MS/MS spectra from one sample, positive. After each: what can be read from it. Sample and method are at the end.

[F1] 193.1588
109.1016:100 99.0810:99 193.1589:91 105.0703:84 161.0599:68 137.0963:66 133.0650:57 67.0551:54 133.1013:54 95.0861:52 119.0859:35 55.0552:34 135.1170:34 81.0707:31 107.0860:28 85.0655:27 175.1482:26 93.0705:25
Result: Ion C13H21O+, likely [M+H]+ of C13H20O; structure open. CE 27.5.
Candidates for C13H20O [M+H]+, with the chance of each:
- Ionone, CC(=O)C=CC1C(C)=CCCC1(C)C, p=13%
- pseudoionone, CC(=O)C=CC=C(C)CCC=C(C)C, p=13%
- Edulan II, CC1CC=C2C(C)(C)CC=CC2(C)O1, p=3%
- none of these, p=71%
Peak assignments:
- 55.0552 = C4H7+
- 67.0551 = C5H7+
- 81.0707 = C6H9+
- 85.0655 = C5H9O+
- 93.0705 = C7H9+
- 95.0861 = C7H11+ loss of C6H10O
- 99.0810 = C6H11O+ loss of C7H10
- 105.0703 = C8H9+ loss of C5H12O
- 107.0860 = C8H11+ loss of C5H10O
- 109.1016 = C8H13+ loss of C5H8O
- 119.0859 = C9H11+ loss of C4H10O
- 133.1013 = C10H13+ loss of C3H8O
- 135.1170 = C10H15+ loss of C3H6O
- 137.0963 = C9H13O+ loss of C4H8
- 175.1482 = C13H19+ loss of H2O
- 193.1589 = C13H21O+ (precursor)

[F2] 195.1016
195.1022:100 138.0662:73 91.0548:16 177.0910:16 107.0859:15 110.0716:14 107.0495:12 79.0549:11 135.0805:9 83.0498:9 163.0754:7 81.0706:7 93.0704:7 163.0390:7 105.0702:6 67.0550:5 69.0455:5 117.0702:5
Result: Ion formula C11H15O3+; adduct and structure open. CE 27.5.

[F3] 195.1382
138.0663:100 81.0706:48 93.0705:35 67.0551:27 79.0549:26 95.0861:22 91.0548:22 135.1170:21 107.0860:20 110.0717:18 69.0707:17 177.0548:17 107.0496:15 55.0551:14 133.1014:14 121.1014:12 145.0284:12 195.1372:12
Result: Ion formula C12H19O2+; adduct and structure open. CE 27.5.
Peak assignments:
- 55.0551 = C4H7+
- 67.0551 = C5H7+
- 69.0707 = C5H9+
- 79.0549 = C6H7+
- 81.0706 = C6H9+
- 91.0548 = C7H7+
- 93.0705 = C7H9+
- 95.0861 = C7H11+
- 107.0496 = C7H7O+ loss of C5H12O
- 107.0860 = C8H11+ loss of C4H8O2
- 121.1014 = C9H13+ loss of C3H6O2
- 133.1014 = C10H13+ loss of C2H6O2
- 135.1170 = C10H15+ loss of C2H4O2
- 195.1372 = C12H19O2+ (precursor)

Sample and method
Source given for the study: Punica granatum
MS platform: Q Exactive
Title: Reference metabolome of Punica granatum, several tissues, redundant spectra removed
